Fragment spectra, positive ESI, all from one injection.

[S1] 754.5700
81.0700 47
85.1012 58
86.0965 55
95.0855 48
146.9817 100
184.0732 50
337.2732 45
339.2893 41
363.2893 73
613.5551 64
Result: Ion formula probably C43H81NO7P+. A better scan would help confirm this. Estimated probability 0.73. Eluted at 8.2 min.
Assigned peaks: 81.0700 = C6H9+; 85.1012 = C6H13+; 86.0965 = C5H12N+; 95.0855 = C7H11+; 184.0732 = C5H15NO4P+; 337.2732 = C21H37O3+; 339.2893 = C21H39O3+; 363.2893 = C23H39O3+; 613.5551 = C41H73O3+

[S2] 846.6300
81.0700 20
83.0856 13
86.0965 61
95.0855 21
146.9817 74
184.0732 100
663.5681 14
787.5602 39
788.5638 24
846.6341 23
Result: Ion formula probably C48H90NNaO7P+. Class: Glycerophospholipids. Estimated probability 0.77. Eluted at 8.2 min.
Assigned peaks: 81.0700 = C6H9+; 83.0856 = C6H11+; 86.0965 = C5H12N+; 95.0855 = C7H11+; 146.9817 = C2H5NaO4P+; 787.5602 = C45H81NaO7P+ loss of C3H9N; 788.5638 = C45H82NaO7P+•; 846.6341 = C48H90NNaO7P+ (precursor)

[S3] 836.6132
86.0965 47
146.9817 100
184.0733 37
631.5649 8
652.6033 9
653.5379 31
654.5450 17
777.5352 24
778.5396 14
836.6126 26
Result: Likely formula C46H88NO8P ([M+Na]+, ion C46H88NNaO8P+). Class: Glycerophospholipids. Estimated probability 0.85. Eluted at 8.2 min.
Assigned peaks: 86.0965 = C5H12N+; 146.9817 = C2H5NaO4P+; 777.5352 = C43H79NaO8P+ loss of C3H9N; 778.5396 = C42H78NNaO8P+ loss of C4H10; 836.6126 = C46H88NNaO8P+ (precursor)

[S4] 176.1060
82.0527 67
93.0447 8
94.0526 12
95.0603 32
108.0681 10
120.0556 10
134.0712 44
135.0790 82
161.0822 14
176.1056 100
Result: Ion formula probably C11H14NO+. This spectrum alone may not be enough to confirm it. Eluted at 8.3 min.

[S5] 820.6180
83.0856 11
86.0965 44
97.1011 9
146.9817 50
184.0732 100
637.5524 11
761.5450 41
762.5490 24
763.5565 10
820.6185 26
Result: Mass differences fit C3H9N to 761.5450. Fragments with one fitting formula: 97.1011 C7H13+, 86.0965 C5H12N+, 83.0856 C6H11+. Formula: undetermined. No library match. Eluted at 8.3 min.

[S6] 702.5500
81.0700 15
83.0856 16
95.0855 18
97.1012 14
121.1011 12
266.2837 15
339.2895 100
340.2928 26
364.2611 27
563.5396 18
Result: Fragments with one fitting formula: 97.1012 C7H13+, 95.0855 C7H11+, 83.0856 C6H11+, 81.0700 C6H9+. Formula: undetermined. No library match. Eluted at 8.3 min.

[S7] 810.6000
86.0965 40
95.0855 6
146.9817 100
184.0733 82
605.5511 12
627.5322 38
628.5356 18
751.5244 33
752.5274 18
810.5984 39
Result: Ion formula C44H86NNaO8P+; adduct and structure open. A better scan would help confirm this. Estimated probability 0.91. Eluted at 8.3 min.
Assigned peaks: 86.0965 = C5H12N+; 95.0855 = C7H11+; 146.9817 = C2H5NaO4P+; 751.5244 = C41H77NaO8P+ loss of C3H9N; 810.5984 = C44H86NNaO8P+ (precursor)

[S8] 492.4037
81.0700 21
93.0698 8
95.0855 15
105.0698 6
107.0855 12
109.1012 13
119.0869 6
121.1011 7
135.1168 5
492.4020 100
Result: Likely formula C30H50O4 ([M+NH4]+, ion C30H54NO4+). Estimated probability 0.81. Eluted at 8.3 min.
Assigned peaks: 81.0700 = C6H9+; 93.0698 = C7H9+; 95.0855 = C7H11+; 105.0698 = C8H9+; 107.0855 = C8H11+; 109.1012 = C8H13+; 135.1168 = C10H15+; 492.4020 = C30H54NO4+ (precursor)
Candidates for C30H50O4 [M+NH4]+, with the chance of each: eichlerianic acid, C=C(C)C1CCC2(C)C(CCC3C(C4(C)CCC(C(C)(C)O)O4)CCC32C)C1(C)CCC(=O)O (0.34); CC(C)=CCCC(C)=CCCC(C)=CCCC=C(C)CC=CC1(C)CCC(C(C)(C)OO)OO1 (0.05); C=C(C)C(=O)CCC(C)(O)C1CCC2(C)C1C(O)CC1C3(C)CCC(O)C(C)(C)C3CCC12C (0.05); something else (0.56)

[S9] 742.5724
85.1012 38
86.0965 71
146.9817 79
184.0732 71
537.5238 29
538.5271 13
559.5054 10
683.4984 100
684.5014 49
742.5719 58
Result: Probably PC O-34:3, C42H80NO7P, as [M+H]+. Estimated probability 0.72. Eluted at 8.3 min.
Assigned peaks: 85.1012 = C6H13+; 86.0965 = C5H12N+; 184.0732 = C5H15NO4P+; 537.5238 = C35H69O3+; 559.5054 = C37H67O3+; 683.4984 = C39H72O7P+ loss of C3H9N; 742.5719 = C42H81NO7P+ (precursor)

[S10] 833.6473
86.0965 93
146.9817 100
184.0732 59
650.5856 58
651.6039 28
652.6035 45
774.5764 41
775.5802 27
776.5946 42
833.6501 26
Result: Probably SM 42:3;O2, C47H91N2O6P, as [M+Na]+. Estimated probability 0.89. Eluted at 8.3 min.
Assigned peaks: 86.0965 = C5H12N+; 146.9817 = C2H5NaO4P+; 774.5764 = C44H82NNaO6P+ loss of C3H9N; 775.5802 = C44H83NNaO6P+•; 776.5946 = C44H84NNaO6P+ loss of C3H7N; 833.6501 = C47H91N2NaO6P+ (precursor)

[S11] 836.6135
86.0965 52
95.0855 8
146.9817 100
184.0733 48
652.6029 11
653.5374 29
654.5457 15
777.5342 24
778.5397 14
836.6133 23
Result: Likely formula C46H88NO8P ([M+Na]+, ion C46H88NNaO8P+). Class: Glycerophospholipids. Estimated probability 0.84. Eluted at 8.3 min.
Assigned peaks: 86.0965 = C5H12N+; 95.0855 = C7H11+; 146.9817 = C2H5NaO4P+; 778.5397 = C42H78NNaO8P+ loss of C4H10; 836.6133 = C46H88NNaO8P+ (precursor)

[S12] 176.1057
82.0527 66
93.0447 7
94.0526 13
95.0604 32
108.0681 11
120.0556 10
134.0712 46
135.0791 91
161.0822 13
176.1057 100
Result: Formula: undetermined. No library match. Eluted at 8.4 min.

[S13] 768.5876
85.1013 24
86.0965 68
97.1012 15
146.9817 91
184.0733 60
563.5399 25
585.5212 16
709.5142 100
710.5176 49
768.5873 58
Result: Ion formula probably C42H84NNaO7P+. Class: Glycerophospholipids. Estimated probability 0.85. Eluted at 8.4 min.
Assigned peaks: 85.1013 = C6H13+; 86.0965 = C5H12N+; 97.1012 = C7H13+; 146.9817 = C2H5NaO4P+; 709.5142 = C39H75NaO7P+ loss of C3H9N; 768.5873 = C42H84NNaO7P+ (precursor)

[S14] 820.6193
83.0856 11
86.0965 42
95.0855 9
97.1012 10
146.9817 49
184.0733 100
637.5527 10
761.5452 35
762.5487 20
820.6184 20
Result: Mass differences fit C3H9N to 761.5452. Fragments with one fitting formula: 97.1012 C7H13+, 95.0855 C7H11+, 86.0965 C5H12N+, 83.0856 C6H11+. Formula: undetermined. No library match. Eluted at 8.4 min.

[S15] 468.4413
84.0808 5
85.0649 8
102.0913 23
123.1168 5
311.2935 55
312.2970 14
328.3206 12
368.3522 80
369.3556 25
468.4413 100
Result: Tentatively CCCCCCCCCCCCCCCCCC(=O)OCCN1C(C)(C)CC(O)CC1(C)C or a related isomer (C29H57NO3, [M+H]+). Class: Fatty Acyls. Estimated probability 0.62. Eluted at 8.4 min.
Assigned peaks: 84.0808 = C5H10N+; 85.0649 = C5H9O+; 102.0913 = C5H12NO+; 311.2935 = C20H39O2+; 328.3206 = C20H42NO2+; 368.3522 = C23H46NO2+; 468.4413 = C29H58NO3+ (precursor)
Candidates for C29H57NO3 [M+H]+, with the chance of each: CCCCCCCCCCCCCCCCCC(=O)OCCN1C(C)(C)CC(O)CC1(C)C (0.62); something else (0.38)

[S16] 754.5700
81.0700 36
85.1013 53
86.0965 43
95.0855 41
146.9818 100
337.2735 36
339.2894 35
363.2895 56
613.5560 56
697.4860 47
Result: Fragments with one fitting formula: 95.0855 C7H11+, 86.0965 C5H12N+, 85.1013 C6H13+, 81.0700 C6H9+. Candidate ion formulas, none certain: C41H82NNaO7P+, score 0.16. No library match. Eluted at 8.4 min.

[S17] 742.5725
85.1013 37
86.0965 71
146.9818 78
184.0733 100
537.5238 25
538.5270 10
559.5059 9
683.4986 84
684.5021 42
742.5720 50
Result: Probably PC O-34:3, C42H80NO7P, as [M+H]+. Estimated probability 0.73. Eluted at 8.4 min.
Assigned peaks: 85.1013 = C6H13+; 86.0965 = C5H12N+; 184.0733 = C5H15NO4P+; 537.5238 = C35H69O3+; 559.5059 = C37H67O3+; 683.4986 = C39H72O7P+ loss of C3H9N; 742.5720 = C42H81NO7P+ (precursor)

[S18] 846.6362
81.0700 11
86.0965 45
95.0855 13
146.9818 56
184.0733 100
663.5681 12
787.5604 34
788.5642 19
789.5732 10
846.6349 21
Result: Ion formula probably C48H90NNaO7P+. Class: Glycerophospholipids. Estimated probability 0.77. Eluted at 8.4 min.
Assigned peaks: 81.0700 = C6H9+; 86.0965 = C5H12N+; 95.0855 = C7H11+; 146.9818 = C2H5NaO4P+; 787.5604 = C45H81NaO7P+ loss of C3H9N; 788.5642 = C45H82NaO7P+•; 789.5732 = C45H83NaO7P+ loss of C3H7N; 846.6349 = C48H90NNaO7P+ (precursor)

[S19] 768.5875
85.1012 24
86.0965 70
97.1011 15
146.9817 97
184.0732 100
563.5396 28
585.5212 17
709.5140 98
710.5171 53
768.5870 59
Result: Ion formula probably C42H84NNaO7P+. Class: Glycerophospholipids. A better scan would help confirm this. Estimated probability 0.82. Eluted at 8.4 min.
Assigned peaks: 85.1012 = C6H13+; 86.0965 = C5H12N+; 97.1011 = C7H13+; 146.9817 = C2H5NaO4P+; 709.5140 = C39H75NaO7P+ loss of C3H9N; 768.5870 = C42H84NNaO7P+ (precursor)

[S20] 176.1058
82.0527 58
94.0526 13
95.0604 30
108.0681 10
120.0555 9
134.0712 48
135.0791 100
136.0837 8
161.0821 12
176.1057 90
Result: Formula: undetermined. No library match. Eluted at 8.5 min.

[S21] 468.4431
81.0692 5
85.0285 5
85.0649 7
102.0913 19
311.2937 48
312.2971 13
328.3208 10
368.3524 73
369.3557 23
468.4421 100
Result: Tentatively CCCCCCCCCCCCCCCCCC(=O)OCCN1C(C)(C)CC(O)CC1(C)C or a related isomer (C29H57NO3, [M+H]+). Class: Fatty Acyls. Estimated probability 0.61. Eluted at 8.5 min.
Assigned peaks: 81.0692 = C6H9+; 85.0285 = C4H5O2+; 85.0649 = C5H9O+; 102.0913 = C5H12NO+; 311.2937 = C20H39O2+; 328.3208 = C20H42NO2+; 368.3524 = C23H46NO2+; 468.4421 = C29H58NO3+ (precursor)
Candidates for C29H57NO3 [M+H]+, with the chance of each: CCCCCCCCCCCCCCCCCC(=O)OCCN1C(C)(C)CC(O)CC1(C)C (0.61); something else (0.39)

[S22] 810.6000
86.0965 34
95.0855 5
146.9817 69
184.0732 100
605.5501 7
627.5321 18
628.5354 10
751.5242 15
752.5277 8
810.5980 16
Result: Likely formula C46H84NO8P ([M+H]+, ion C46H85NO8P+). A better scan would help confirm this. Estimated probability 0.81. Eluted at 8.5 min.
Assigned peaks: 86.0965 = C5H12N+; 95.0855 = C7H11+; 184.0732 = C5H15NO4P+; 605.5501 = C39H73O4+; 627.5321 = C41H71O4+; 751.5242 = C43H76O8P+ loss of C3H9N; 752.5277 = C42H75NO8P+ loss of C4H10; 810.5980 = C46H85NO8P+ (precursor)

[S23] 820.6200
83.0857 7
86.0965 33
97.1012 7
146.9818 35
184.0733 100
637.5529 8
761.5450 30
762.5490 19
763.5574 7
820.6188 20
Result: Ion formula probably C48H87NO7P+. This spectrum alone may not be enough to confirm it. Estimated probability 0.56. Eluted at 8.5 min.
Assigned peaks: 83.0857 = C6H11+; 86.0965 = C5H12N+; 97.1012 = C7H13+; 184.0733 = C5H15NO4P+; 761.5450 = C45H78O7P+ loss of C3H9N; 820.6188 = C48H87NO7P+ (precursor)

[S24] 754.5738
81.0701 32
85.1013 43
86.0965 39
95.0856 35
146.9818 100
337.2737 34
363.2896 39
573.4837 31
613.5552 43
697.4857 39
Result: Mass differences fit C2H8NO4P to 613.5552. Fragments with one fitting formula: 95.0856 C7H11+, 86.0965 C5H12N+, 85.1013 C6H13+, 81.0701 C6H9+. Candidate ion formulas, none certain: C41H82NNaO7P+, score 0.13. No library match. Eluted at 8.5 min.

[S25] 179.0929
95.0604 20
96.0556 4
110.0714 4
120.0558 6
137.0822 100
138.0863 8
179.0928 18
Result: Likely formula C8H10N4O ([M+H]+, ion C8H11N4O+). Estimated probability 0.82. Eluted at 8.5 min.
Assigned peaks: 95.0604 = C5H7N2+ loss of C3H4N2O; 96.0556 = C4H6N3+ loss of C4H5NO; 110.0714 = C5H8N3+ loss of C3H3NO; 120.0558 = C6H6N3+ loss of C2H5NO; 137.0822 = C6H9N4+ loss of C2H2O; 179.0928 = C8H11N4O+ (precursor)

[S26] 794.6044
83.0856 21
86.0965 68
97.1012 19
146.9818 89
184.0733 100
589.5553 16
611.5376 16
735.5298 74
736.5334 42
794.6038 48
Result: Ion formula probably C44H86NNaO7P+. Class: Glycerophospholipids. A better scan would help confirm this. Estimated probability 0.90. Eluted at 8.5 min.
Assigned peaks: 83.0856 = C6H11+; 86.0965 = C5H12N+; 97.1012 = C7H13+; 146.9818 = C2H5NaO4P+; 735.5298 = C41H77NaO7P+ loss of C3H9N; 794.6038 = C44H86NNaO7P+ (precursor)

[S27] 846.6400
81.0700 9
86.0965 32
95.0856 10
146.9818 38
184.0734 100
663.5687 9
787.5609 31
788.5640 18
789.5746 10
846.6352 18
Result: Ion formula probably C48H90NNaO7P+. Class: Glycerophospholipids. A better scan would help confirm this. Estimated probability 0.72. Eluted at 8.5 min.
Assigned peaks: 81.0700 = C6H9+; 86.0965 = C5H12N+; 95.0856 = C7H11+; 146.9818 = C2H5NaO4P+; 787.5609 = C45H81NaO7P+ loss of C3H9N; 788.5640 = C45H82NaO7P+•; 789.5746 = C45H83NaO7P+ loss of C3H7N; 846.6352 = C48H90NNaO7P+ (precursor)

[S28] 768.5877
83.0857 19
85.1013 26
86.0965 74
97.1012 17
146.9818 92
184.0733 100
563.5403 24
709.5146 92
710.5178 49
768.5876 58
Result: Ion formula probably C42H84NNaO7P+. Class: Glycerophospholipids. Estimated probability 0.85. Eluted at 8.5 min.
Assigned peaks: 83.0857 = C6H11+; 85.1013 = C6H13+; 86.0965 = C5H12N+; 97.1012 = C7H13+; 146.9818 = C2H5NaO4P+; 709.5146 = C39H75NaO7P+ loss of C3H9N; 768.5876 = C42H84NNaO7P+ (precursor)

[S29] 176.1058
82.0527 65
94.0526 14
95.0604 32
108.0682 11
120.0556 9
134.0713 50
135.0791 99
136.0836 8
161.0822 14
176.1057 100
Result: Formula: undetermined. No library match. Eluted at 8.5 min.

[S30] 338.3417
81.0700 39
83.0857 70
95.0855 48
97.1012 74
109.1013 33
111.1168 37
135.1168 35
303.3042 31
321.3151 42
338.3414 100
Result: Likely formula C22H43NO ([M+H]+, ion C22H44NO+). Class: Fatty Acyls. Estimated probability 0.98. Eluted at 8.6 min.
Assigned peaks: 81.0700 = C6H9+; 83.0857 = C6H11+; 95.0855 = C7H11+; 97.1012 = C7H13+; 109.1013 = C8H13+; 111.1168 = C8H15+; 135.1168 = C10H15+; 303.3042 = C22H39+ loss of H2O + NH3; 321.3151 = C22H41O+ loss of NH3; 338.3414 = C22H44NO+ (precursor)

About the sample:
Listed for the study as a whole: Homo sapiens, Propionibacterium acnes
Instrument: Q Exactive
Preparation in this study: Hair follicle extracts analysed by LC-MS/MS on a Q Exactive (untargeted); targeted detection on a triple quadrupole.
Project: hair follicles propimycin detection
Keywords: skin, hair follicles, antibiotics, propimycin, cyclic peptide
